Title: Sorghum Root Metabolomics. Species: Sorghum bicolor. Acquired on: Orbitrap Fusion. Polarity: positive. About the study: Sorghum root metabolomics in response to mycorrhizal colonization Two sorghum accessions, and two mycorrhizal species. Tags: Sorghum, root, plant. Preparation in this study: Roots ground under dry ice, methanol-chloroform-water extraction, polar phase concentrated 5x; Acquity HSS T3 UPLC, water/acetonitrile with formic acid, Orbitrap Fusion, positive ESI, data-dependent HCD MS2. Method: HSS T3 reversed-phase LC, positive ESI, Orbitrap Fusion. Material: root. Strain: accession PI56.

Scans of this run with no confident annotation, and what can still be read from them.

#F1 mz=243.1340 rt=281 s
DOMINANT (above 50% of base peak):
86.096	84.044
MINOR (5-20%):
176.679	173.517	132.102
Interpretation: Composition C11H19N2O4+; not identified further. Likely class: Carboxylic acids and derivatives. Confidence 1.00.
Assigned peaks: m/z 132.102 C6H14NO2+; m/z 86.096 C5H12N+; m/z 84.044 C4H6NO+

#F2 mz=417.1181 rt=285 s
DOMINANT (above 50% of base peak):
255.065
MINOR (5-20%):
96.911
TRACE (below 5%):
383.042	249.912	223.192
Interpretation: Tentatively Daidzin, O=c1c(-c2ccc(O)cc2)coc2cc(OC3OC(CO)C(O)C(O)C3O)ccc12 or a related isomer (C21H20O9, [M+H]+). Confidence 0.52.
Assigned peaks: m/z 255.065 C15H11O4+
Structure candidates for C21H20O9 [M+H]+, most likely first: 0.34 Daidzin, O=c1c(-c2ccc(O)cc2)coc2cc(OC3OC(CO)C(O)C(O)C3O)ccc12; 0.66 other

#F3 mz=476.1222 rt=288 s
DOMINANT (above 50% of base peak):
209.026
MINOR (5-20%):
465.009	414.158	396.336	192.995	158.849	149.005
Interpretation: Ranked ion formulas (unconfirmed): C19H26NO11S+ 0.72. Under C19H26NO11S+: fragment formulas: 209.026 C10H9O3S+, 192.995 C9H5O3S+, 149.005 C8H5OS+.
